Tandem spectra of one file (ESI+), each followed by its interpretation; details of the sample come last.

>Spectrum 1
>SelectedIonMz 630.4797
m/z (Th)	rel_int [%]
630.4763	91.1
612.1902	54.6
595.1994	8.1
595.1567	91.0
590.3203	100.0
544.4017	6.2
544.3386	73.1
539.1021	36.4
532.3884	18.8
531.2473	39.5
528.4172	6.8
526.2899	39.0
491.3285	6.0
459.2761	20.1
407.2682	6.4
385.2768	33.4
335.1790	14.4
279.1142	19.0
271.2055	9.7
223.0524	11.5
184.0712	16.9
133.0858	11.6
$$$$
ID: Ion formula probably C31H68NO11+. The call may need more than this one scan. Much of the strong signal is not assigned to this ion. Retention time: 72 s.

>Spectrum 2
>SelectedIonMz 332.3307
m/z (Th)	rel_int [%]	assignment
332.3301	100.0	C23H42N+ precursor
319.2816	1.9
319.2302	2.8
319.1646	25.3
315.2933	1.7
315.2677	4.0
297.2773	1.2
269.2443	1.3
240.2682	10.6	C16H34N+ (loss of C7H8)
212.2343	3.2
203.1321	1.6
149.1294	1.2
149.0609	6.0
142.0874	1.3
137.1305	2.3
133.1068	1.1
119.0855	28.3	C9H11+
117.0711	4.0	C9H9+
115.0521	1.3
91.0552	6.1	C7H7+
59.0617	1.6
58.0676	4.5
$$$$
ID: C23H42N+; most likely C23H42N as [M]+. No structure assigned. Likely class: Benzene and substituted derivatives. Retention time: 77 s.
Chance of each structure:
Benzyl-dimethyl-tetradecylammonium, CCCCCCCCCCCCCC[N+](C)(C)Cc1ccccc1 as [M]+, p=30%
N-(1-phenylpropan-2-yl)tetradecan-1-amine, CCCCCCCCCCCCCCNC(C)Cc1ccccc1 as [M+H]+, p=13%
something else, p=57%

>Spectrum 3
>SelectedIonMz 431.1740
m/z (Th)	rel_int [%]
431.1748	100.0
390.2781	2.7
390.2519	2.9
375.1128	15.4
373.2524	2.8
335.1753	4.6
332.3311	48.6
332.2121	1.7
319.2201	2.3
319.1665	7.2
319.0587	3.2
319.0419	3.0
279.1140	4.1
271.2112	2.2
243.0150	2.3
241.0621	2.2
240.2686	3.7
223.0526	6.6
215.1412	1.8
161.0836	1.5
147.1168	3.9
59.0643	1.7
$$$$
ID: Precursor loses C4H8 to 375.1128. Fragments with one fitting formula: 147.1168 C11H15+. No confident formula. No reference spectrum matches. Retention time: 78 s.

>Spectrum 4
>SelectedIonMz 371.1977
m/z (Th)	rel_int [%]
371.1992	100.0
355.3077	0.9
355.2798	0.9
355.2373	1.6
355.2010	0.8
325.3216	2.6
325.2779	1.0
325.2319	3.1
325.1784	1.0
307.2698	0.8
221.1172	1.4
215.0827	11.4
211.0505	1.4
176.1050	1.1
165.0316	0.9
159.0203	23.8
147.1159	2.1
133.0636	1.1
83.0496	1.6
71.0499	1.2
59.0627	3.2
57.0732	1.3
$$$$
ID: Ranked ion formulas (unconfirmed): C21H27N2O4+ 0.20. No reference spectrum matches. Retention time: 80 s.

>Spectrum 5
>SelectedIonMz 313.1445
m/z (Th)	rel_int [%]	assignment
281.2188	1.2
205.0838	18.3
151.1130	3.9
149.0239	100.0	C8H5O3+
121.0287	4.6	C7H5O2+
91.0543	68.6	C7H7+
73.0642	2.4
59.0620	2.7
59.0570	1.6
57.0728	5.0
$$$$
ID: [M+H]+ of C19H20O4; probably Benzyl butyl phthalate, CCCCOC(=O)c1ccccc1C(=O)OCc1ccccc1 or a near isomer. Likely class: Benzene and substituted derivatives. Retention time: 82 s.
Chance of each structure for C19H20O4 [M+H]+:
Benzyl butyl phthalate, CCCCOC(=O)c1ccccc1C(=O)OCc1ccccc1, p=45%
something else, p=55%

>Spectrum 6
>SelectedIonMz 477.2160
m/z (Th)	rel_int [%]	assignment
477.2180	38.4	C22H39O7P2+ precursor
447.2867	5.4
447.1693	39.3	C20H33O7P2+ (loss of C2H6)
435.1678	100.0	C19H33O7P2+ (loss of C3H6)
397.2440	9.9
397.1956	4.7
379.1055	12.1	C15H25O7P2+ (loss of C7H14)
372.2133	6.3
361.1818	14.9
355.2916	4.3
355.1890	4.5
345.2028	4.9
314.3420	14.6
303.1883	7.8
285.1699	5.5
229.0016	59.1	C5H11O6P2+
205.1195	4.0
183.0419	29.8
165.0300	21.1
159.1173	13.6	C12H15+
147.0224	5.4
117.0104	4.3
$$$$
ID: Ion formula probably C22H39O7P2+. Retention time: 92 s.

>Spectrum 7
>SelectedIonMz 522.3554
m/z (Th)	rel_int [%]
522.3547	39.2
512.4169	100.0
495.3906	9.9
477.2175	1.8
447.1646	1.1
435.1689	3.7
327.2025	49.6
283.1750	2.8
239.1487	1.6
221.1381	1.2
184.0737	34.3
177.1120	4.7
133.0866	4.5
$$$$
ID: Composition C26H53NO7P+; not identified further. Retention time: 92 s.

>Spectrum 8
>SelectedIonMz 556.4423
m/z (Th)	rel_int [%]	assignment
556.4422	100.0	C28H62NO9+ precursor
554.6783	1.0
539.4146	7.0	C28H59O9+ (loss of NH3)
522.3560	9.5
512.4172	12.6
495.3905	1.3
435.1719	0.6
371.2281	38.0	C16H35O9+
327.2024	6.0	C14H31O8+
283.1767	1.5
265.1650	0.9
239.1477	0.7
221.1382	1.8	C10H21O5+
184.0739	4.5	C9H12O4+•
177.1118	6.3	C8H17O4+
133.0861	10.2	C6H13O3+
89.0607	3.7	C4H9O2+
$$$$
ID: Tentatively Octaethylene glycol monododecyl ether, CCCCCCCCCCCCOCCOCCOCCOCCOCCOCCOCCOCCO or a related isomer (C28H58O9, [M+NH4]+). Likely class: Organooxygen compounds. Retention time: 92 s.
Chance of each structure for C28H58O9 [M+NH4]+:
Octaethylene glycol monododecyl ether, CCCCCCCCCCCCOCCOCCOCCOCCOCCOCCOCCOCCO, p=69%
something else, p=31%

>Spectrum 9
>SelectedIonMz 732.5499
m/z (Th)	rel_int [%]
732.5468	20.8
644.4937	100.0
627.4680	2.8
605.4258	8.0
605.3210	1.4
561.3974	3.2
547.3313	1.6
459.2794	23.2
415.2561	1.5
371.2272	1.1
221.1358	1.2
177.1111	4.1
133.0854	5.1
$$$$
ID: Ion formula probably C36H78NO13+. Retention time: 95 s.

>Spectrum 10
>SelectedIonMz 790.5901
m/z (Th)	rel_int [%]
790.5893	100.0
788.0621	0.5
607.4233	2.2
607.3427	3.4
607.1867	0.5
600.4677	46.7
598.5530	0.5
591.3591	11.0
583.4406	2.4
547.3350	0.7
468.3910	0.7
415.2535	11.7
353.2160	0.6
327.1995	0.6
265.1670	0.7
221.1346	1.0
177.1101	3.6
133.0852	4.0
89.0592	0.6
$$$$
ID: Ion formula probably C39H84NO14+. The call may need more than this one scan. Retention time: 97 s.

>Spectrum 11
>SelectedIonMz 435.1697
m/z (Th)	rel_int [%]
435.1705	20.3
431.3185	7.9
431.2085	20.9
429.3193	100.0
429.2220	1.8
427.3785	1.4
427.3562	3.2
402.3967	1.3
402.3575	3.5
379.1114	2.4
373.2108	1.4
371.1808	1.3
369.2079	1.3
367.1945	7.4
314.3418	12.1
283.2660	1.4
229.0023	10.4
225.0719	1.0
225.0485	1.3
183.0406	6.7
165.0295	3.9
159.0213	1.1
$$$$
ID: Ion formula probably C19H33O7P2+. A better scan would help confirm this. Much of the strong signal is not assigned to this ion. Retention time: 101 s.

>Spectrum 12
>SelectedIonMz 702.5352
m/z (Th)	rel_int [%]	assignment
702.5364	100.0	C35H76NO12+ precursor
700.2951	0.7
685.5101	2.0	C35H73O12+ (loss of NH3)
556.4434	16.3
556.2783	0.8
549.2841	4.0
539.4151	2.4	C28H59O9+
522.3545	4.4
512.4155	3.6
503.3064	17.5	C22H47O12+
459.2801	1.1	C20H43O11+
415.2583	0.7
371.2279	4.3	C16H35O9+
327.2020	1.1	C14H31O8+
309.1925	0.6
283.1771	0.5
265.1655	0.6
221.1390	1.3	C10H21O5+
177.1118	4.0	C8H17O4+
133.0858	5.4	C6H13O3+
89.0604	1.1	C4H9O2+
$$$$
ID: Ion formula probably C35H76NO12+. Retention time: 103 s.
Chance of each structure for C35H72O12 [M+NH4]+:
CCCCCCCCCCCCCOCCOCCOCCOCCOCCOCCOCCOCCOCCOCCOCCO, p=39%
something else, p=61%

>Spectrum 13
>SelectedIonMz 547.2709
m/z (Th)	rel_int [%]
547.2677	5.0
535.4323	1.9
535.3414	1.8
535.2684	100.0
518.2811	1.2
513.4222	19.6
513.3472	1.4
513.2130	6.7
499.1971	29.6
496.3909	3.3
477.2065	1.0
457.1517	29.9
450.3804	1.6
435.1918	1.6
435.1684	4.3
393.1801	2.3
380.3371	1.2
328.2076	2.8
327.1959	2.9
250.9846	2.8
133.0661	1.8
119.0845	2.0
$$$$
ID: Ranked ion formulas (unconfirmed): C29H40KN4O4+ 0.42. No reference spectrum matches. Retention time: 104 s.

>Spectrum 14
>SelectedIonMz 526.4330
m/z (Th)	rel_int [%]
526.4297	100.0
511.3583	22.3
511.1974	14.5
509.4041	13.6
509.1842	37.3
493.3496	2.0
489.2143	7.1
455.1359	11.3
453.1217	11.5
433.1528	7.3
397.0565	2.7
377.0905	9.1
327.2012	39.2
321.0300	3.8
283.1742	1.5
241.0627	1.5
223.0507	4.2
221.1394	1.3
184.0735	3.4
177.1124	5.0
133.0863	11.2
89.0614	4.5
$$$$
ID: C27H60NO8+; most likely C27H56O8 as [M+NH4]+. No structure assigned. Retention time: 125 s.

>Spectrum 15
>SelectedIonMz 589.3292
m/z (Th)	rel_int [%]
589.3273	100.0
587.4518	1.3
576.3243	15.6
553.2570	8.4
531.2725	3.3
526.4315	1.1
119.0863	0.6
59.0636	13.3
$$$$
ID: Ion formula probably C35H45N2O6+. This ion alone may not settle the call. Retention time: 125 s.

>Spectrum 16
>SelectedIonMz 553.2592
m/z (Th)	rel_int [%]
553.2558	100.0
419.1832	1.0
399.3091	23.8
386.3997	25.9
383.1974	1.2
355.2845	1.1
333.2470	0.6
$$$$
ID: Ion formula probably C33H38NaO6+. This ion alone may not settle the call. Retention time: 135 s.

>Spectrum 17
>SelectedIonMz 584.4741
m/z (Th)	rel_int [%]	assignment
584.4722	100.0	C30H66NO9+ precursor
582.6188	0.8
569.3876	0.6
569.2321	7.2
567.4449	5.1	C30H63O9+ (loss of NH3)
553.2563	25.9
526.3748	0.6
399.3098	1.9
386.3981	2.3	C24H52NO2+
371.2276	35.1	C16H35O9+
327.2020	1.6	C14H31O8+
283.1736	1.1
265.1659	0.9
221.1382	1.4
177.1119	5.6	C8H17O4+
133.0859	9.3	C6H13O3+
89.0607	2.8	C4H9O2+
$$$$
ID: C30H66NO9+; most likely C30H62O9 as [M+NH4]+. No structure assigned. Retention time: 136 s.
Chance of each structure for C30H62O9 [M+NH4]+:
CCCCCCCCCCCCCCOCCOCCOCCOCCOCCOCCOCCOCCO, p=43%
CCCCCCCCCCCCC(C)OCCOCCOCCOCCOCCOCCOCCOCCO (in silico), p=5%
something else, p=52%

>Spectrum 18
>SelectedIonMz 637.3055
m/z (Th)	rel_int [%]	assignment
637.3044	100.0	C33H51O8P2+ precursor
635.2750	2.2
581.2418	87.2	C29H43O8P2+ (loss of C4H8)
579.3917	1.0
525.1797	32.3	C25H35O8P2+
469.1178	6.9	C21H27O8P2+
393.0861	10.9	C15H23O8P2+
337.0237	9.4	C11H15O8P2+
239.0464	1.3
147.1163	1.0
$$$$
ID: Ion formula probably C33H51O8P2+. This ion alone may not settle the call. Retention time: 160 s.

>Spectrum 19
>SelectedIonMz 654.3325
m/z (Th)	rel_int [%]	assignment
654.3308	16.6	C33H54NO8P2+ precursor
652.2470	1.1
639.5534	3.7
639.3392	5.8
639.1501	8.1
638.9651	7.7
638.7628	8.5
638.5914	1.9
638.3671	6.4
637.3039	100.0	C33H51O8P2+ (loss of NH3)
635.2782	4.3
582.8195	2.4
581.2415	78.6	C29H43O8P2+ (loss of C4H11N)
579.3939	1.6
525.1791	23.5	C25H35O8P2+
469.1174	7.0	C21H27O8P2+
393.0859	9.1	C15H23O8P2+
337.0231	7.2
239.0467	1.4
$$$$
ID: Tentatively CC(C)(C)c1ccc(OP2(=O)OCC3(CO2)COP(=O)(Oc2ccc(C(C)(C)C)cc2C(C)(C)C)OC3)c(C(C)(C)C)c1 (C33H50O8P2, [M+NH4]+). A better scan would help confirm this. Retention time: 160 s.
Chance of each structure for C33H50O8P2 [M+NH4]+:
CC(C)(C)c1ccc(OP2(=O)OCC3(CO2)COP(=O)(Oc2ccc(C(C)(C)C)cc2C(C)(C)C)OC3)c(C(C)(C)C)c1, p=58%
something else, p=42%

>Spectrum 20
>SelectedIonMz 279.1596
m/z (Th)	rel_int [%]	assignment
279.1601	10.8	C16H23O4+ precursor
205.0861	18.3	C12H13O3+ (loss of C4H10O)
149.0235	100.0	C8H5O3+
121.0295	7.1	C7H5O2+
57.0723	1.3
$$$$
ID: Tentatively Dibutyl phthalate, CCCCOC(=O)c1ccccc1C(=O)OCCCC or a related isomer (C16H22O4, [M+H]+). Likely class: Benzene and substituted derivatives. Retention time: 176 s.
Chance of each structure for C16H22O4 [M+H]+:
Dibutyl phthalate, CCCCOC(=O)c1ccccc1C(=O)OCCCC, p=36%
Butyl isobutyl phthalate, CCCCOC(=O)c1ccccc1C(=O)OCC(C)C, p=9%
Octyl hydrogen phthalate, CCCCCCCCOC(=O)c1ccccc1C(=O)O, p=7%
Diisobutyl phthalate, CC(C)COC(=O)c1ccccc1C(=O)OCC(C)C, p=3%
something else, p=45%

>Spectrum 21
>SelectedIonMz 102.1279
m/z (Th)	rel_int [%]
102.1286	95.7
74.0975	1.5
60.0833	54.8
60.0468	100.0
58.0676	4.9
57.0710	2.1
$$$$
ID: Ion formula probably C6H16N+. Much of the strong signal is not assigned to this ion. Retention time: 180 s.

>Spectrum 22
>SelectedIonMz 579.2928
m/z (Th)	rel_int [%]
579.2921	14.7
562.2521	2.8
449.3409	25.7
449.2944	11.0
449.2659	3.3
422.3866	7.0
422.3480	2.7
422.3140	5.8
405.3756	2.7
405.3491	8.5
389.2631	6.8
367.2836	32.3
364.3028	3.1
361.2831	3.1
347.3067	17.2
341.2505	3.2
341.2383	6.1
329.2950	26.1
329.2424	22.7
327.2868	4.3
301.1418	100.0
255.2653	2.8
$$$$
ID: Ion formula probably C32H44NaO8+. Retention time: 189 s.

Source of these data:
Run type: pooled QC
Data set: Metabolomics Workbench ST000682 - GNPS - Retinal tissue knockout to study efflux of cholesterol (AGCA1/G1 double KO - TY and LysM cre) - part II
